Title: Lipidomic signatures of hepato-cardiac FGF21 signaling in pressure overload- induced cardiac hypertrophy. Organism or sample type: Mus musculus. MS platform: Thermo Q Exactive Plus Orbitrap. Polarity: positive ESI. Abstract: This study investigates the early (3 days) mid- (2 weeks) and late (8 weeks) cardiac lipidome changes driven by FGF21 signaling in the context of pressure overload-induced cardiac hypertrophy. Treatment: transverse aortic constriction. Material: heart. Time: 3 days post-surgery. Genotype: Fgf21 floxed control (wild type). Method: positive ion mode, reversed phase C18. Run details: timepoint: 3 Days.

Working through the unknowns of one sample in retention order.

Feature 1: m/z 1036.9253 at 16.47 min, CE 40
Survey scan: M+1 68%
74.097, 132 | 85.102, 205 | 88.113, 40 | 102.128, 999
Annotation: Best ion formula, uncertain: C65H123NNaO6+. This ion alone may not settle the call. Confidence 0.62.
Peak assignments: 74.097 = C4H12N+; 85.102 = C6H13+; 102.128 = C6H16N+

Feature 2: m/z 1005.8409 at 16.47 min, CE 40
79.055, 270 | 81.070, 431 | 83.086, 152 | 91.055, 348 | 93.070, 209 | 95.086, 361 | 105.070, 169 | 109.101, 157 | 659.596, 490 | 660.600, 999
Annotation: Small ions: 109.101 C8H13+, 105.070 C8H9+, 95.086 C7H11+, 93.070 C7H9+, 91.055 C7H7+, 83.086 C6H11+, 81.070 C6H9+, 79.055 C6H7+. Possible markers: 91.055 (benzyl or tropylium). The spectrum may be mixed.

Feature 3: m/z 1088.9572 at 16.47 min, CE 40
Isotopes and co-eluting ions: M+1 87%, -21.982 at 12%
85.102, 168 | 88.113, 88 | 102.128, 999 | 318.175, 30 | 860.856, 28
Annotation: Small ions: 102.128 C6H16N+, 88.113 C5H14N+, 85.102 C6H13+.

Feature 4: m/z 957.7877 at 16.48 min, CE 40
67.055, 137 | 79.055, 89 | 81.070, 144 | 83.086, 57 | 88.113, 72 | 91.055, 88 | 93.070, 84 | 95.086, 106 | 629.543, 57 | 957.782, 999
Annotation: Small ions: 95.086 C7H11+, 93.070 C7H9+, 91.055 C7H7+, 88.113 C5H14N+, 83.086 C6H11+, 81.070 C6H9+, 79.055 C6H7+, 67.055 C5H7+. Possible markers: 91.055 (benzyl or tropylium). The spectrum may be mixed.

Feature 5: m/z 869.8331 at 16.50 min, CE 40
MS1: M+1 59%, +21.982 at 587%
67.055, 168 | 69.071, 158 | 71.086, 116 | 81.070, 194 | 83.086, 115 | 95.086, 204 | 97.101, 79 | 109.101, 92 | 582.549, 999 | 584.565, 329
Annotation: Small ions: 109.101 C8H13+, 97.101 C7H13+, 95.086 C7H11+, 83.086 C6H11+, 81.070 C6H9+, 71.086 C5H11+, 69.071 C5H9+, 67.055 C5H7+.

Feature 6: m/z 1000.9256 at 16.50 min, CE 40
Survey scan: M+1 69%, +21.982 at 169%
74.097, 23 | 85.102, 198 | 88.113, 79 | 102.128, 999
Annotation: Best ion formula, uncertain: C64H122NO6+. Class: Glycerolipids. Confidence 0.83.
Peak assignments: 85.102 = C6H13+

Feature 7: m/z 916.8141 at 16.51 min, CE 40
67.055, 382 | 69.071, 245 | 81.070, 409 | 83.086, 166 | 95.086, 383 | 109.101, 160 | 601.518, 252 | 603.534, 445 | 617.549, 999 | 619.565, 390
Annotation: Small ions: 109.101 C8H13+, 95.086 C7H11+, 83.086 C6H11+, 81.070 C6H9+, 69.071 C5H9+, 67.055 C5H7+. The spectrum may be mixed.

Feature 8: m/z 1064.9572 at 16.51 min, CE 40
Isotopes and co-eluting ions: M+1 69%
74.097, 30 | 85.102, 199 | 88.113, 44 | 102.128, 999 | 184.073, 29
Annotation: Best ion formula, uncertain: C69H126NO6+. This scan alone may not settle the call. Confidence 0.72.
Peak assignments: 85.102 = C6H13+

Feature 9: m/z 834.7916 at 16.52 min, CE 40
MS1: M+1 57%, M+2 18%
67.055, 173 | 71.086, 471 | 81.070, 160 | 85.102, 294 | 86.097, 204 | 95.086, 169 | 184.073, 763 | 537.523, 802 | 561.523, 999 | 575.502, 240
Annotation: Small ions: 95.086 C7H11+, 86.097 C5H12N+, 85.102 C6H13+, 81.070 C6H9+, 71.086 C5H11+, 67.055 C5H7+.

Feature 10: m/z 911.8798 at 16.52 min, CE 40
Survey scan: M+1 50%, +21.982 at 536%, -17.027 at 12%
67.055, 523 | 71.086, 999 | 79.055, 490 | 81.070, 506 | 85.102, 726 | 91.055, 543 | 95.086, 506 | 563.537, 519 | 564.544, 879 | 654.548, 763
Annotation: Best ion formula, uncertain: C56H115N2O6+. This ion alone may not settle the call. Confidence 0.70.
Peak assignments: 67.055 = C5H7+; 71.086 = C5H11+; 79.055 = C6H7+; 81.070 = C6H9+; 85.102 = C6H13+; 91.055 = C7H7+; 95.086 = C7H11+

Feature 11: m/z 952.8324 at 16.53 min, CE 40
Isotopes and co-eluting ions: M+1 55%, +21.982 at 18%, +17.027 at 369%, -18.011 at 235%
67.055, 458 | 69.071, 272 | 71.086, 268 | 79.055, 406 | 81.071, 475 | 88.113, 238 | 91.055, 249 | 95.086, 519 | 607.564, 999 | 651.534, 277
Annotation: Best ion formula, uncertain: C61H110NO6+. Confidence 0.74.
Peak assignments: 67.055 = C5H7+; 69.071 = C5H9+; 71.086 = C5H11+; 79.055 = C6H7+; 81.071 = C6H9+; 91.055 = C7H7+; 95.086 = C7H11+; 651.534 = C43H71O4+

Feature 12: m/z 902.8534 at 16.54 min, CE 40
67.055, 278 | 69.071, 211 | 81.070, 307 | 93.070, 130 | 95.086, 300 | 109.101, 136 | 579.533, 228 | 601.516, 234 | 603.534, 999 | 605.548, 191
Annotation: Best ion formula, uncertain: C58H112NO5+. The spectrum may be mixed.
Peak assignments: 67.055 = C5H7+; 69.071 = C5H9+; 81.070 = C6H9+; 93.070 = C7H9+; 95.086 = C7H11+; 109.101 = C8H13+; 579.533 = C37H71O4+; 603.534 = C39H71O4+; 605.548 = C39H73O4+

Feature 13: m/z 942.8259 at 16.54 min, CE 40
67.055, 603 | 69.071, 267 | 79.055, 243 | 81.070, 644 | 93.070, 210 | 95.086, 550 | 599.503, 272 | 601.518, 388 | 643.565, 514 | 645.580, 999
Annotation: Small ions: 95.086 C7H11+, 93.070 C7H9+, 81.070 C6H9+, 79.055 C6H7+, 69.071 C5H9+, 67.055 C5H7+. The spectrum may be mixed.

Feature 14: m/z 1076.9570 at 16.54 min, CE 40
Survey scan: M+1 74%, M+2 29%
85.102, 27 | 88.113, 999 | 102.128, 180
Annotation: Small ions: 102.128 C6H16N+, 88.113 C5H14N+.

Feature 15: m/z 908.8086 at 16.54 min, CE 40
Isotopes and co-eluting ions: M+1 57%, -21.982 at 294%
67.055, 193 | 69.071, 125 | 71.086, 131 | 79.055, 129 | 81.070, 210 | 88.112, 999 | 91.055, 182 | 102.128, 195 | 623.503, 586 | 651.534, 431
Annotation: Small ions: 102.128 C6H16N+, 91.055 C7H7+, 88.112 C5H14N+, 81.070 C6H9+, 79.055 C6H7+, 71.086 C5H11+, 69.071 C5H9+, 67.055 C5H7+. Possible markers: 91.055 (benzyl or tropylium).

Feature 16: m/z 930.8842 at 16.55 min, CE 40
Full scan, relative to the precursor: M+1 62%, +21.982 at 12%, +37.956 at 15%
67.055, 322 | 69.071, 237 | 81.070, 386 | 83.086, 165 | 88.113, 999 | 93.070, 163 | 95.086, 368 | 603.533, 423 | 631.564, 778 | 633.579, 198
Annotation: Small ions: 95.086 C7H11+, 93.070 C7H9+, 88.113 C5H14N+, 83.086 C6H11+, 81.070 C6H9+, 69.071 C5H9+, 67.055 C5H7+.

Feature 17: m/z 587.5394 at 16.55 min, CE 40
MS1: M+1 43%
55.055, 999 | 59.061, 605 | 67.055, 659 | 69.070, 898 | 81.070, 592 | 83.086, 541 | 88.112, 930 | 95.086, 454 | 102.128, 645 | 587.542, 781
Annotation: Best ion formula, uncertain: C39H71O3+.
Peak assignments: 55.055 = C4H7+; 67.055 = C5H7+; 69.070 = C5H9+; 81.070 = C6H9+; 83.086 = C6H11+; 95.086 = C7H11+; 587.542 = precursor

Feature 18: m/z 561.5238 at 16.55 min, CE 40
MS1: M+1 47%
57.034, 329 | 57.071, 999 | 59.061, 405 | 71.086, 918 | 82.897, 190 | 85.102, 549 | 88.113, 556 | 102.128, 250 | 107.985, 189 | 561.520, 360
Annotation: Small ions: 102.128 C6H16N+, 88.113 C5H14N+, 85.102 C6H13+, 71.086 C5H11+, 59.061 C2H7N2+, 57.071 C4H9+, 57.034 C3H5O+.

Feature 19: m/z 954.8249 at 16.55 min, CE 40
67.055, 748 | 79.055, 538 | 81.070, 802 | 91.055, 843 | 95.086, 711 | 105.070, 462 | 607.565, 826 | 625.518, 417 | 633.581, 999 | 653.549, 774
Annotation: Small ions: 105.070 C8H9+, 95.086 C7H11+, 91.055 C7H7+, 81.070 C6H9+, 79.055 C6H7+, 67.055 C5H7+. Possible markers: 91.055 (benzyl or tropylium). The spectrum may be mixed.

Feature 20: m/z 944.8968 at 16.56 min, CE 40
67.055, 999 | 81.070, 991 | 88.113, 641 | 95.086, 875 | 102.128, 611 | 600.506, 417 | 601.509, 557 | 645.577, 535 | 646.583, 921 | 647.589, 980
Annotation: Small ions: 102.128 C6H16N+, 95.086 C7H11+, 88.113 C5H14N+, 81.070 C6H9+, 67.055 C5H7+. The spectrum may be mixed.

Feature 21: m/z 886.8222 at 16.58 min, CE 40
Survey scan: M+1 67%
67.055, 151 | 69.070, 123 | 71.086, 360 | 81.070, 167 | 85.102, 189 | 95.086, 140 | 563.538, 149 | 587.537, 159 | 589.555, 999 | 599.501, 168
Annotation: Best ion formula, uncertain: C57H108NO5+.
Peak assignments: 67.055 = C5H7+; 69.070 = C5H9+; 71.086 = C5H11+; 81.070 = C6H9+; 85.102 = C6H13+; 95.086 = C7H11+; 563.538 = C37H71O3+; 589.555 = C39H73O3+

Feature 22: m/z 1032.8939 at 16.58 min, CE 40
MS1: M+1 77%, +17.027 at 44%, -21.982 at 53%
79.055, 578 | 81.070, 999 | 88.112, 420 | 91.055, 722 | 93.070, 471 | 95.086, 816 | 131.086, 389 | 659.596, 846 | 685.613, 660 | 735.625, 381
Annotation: Best ion formula, uncertain: C67H118NO6+. Confidence 0.89.
Peak assignments: 79.055 = C6H7+; 81.070 = C6H9+; 91.055 = C7H7+; 93.070 = C7H9+; 95.086 = C7H11+; 131.086 = C10H11+; 659.596 = C43H79O4+; 685.613 = C45H81O4+

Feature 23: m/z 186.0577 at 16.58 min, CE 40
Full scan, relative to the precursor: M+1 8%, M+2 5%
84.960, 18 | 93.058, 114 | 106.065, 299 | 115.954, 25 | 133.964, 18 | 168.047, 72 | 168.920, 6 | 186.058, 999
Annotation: C8H12NO2S+; most likely C8H11NO2S as [M+H]+. No structure assigned. This scan alone may not settle the call. Confidence 0.75.
Peak assignments: 93.058 = C6H7N+•; 106.065 = C7H8N+ (CH4O2S lost); 186.058 = precursor

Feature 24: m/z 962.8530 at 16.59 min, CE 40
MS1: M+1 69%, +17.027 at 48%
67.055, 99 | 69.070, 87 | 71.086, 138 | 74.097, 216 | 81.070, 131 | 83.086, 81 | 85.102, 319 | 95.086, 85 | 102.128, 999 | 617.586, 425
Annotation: Best ion formula, uncertain: C63H112NO5+. Confidence 0.68.
Peak assignments: 67.055 = C5H7+; 69.070 = C5H9+; 71.086 = C5H11+; 81.070 = C6H9+; 83.086 = C6H11+; 85.102 = C6H13+; 95.086 = C7H11+; 617.586 = C41H77O3+

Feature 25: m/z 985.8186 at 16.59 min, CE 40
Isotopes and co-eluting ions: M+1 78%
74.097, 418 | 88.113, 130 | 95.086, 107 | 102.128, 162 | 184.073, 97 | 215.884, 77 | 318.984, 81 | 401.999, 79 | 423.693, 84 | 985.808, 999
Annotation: Best ion formula, uncertain: C63H110NaO6+. This ion alone may not settle the call.

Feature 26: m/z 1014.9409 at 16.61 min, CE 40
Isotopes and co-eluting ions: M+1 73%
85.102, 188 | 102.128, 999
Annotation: Best ion formula, uncertain: C65H124NO6+. Class: Glycerolipids. Confidence 0.85.
Peak assignments: 85.102 = C6H13+

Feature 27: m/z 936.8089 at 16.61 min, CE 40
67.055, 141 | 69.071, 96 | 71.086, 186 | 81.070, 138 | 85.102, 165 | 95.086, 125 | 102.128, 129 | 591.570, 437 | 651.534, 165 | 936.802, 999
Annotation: Best ion formula, uncertain: C59H108NaO6+. The spectrum may be mixed.

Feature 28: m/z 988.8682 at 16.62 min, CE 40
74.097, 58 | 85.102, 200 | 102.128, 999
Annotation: Best ion formula, uncertain: C65H114NO5+. This scan alone may not settle the call. Confidence 0.79. The spectrum may be mixed.
Peak assignments: 85.102 = C6H13+

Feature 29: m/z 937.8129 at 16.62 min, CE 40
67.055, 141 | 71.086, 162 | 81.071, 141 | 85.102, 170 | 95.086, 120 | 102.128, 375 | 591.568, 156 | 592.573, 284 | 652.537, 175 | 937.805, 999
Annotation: Best ion formula, uncertain: C59H108NaO6+. What was isolated is the M+2 isotope of that ion. Confidence 0.76. The spectrum may be mixed.

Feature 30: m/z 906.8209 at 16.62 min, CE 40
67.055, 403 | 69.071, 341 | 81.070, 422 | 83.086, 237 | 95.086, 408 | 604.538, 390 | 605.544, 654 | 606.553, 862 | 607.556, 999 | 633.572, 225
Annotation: Small ions: 95.086 C7H11+, 83.086 C6H11+, 81.070 C6H9+, 69.071 C5H9+, 67.055 C5H7+. The spectrum may be mixed.
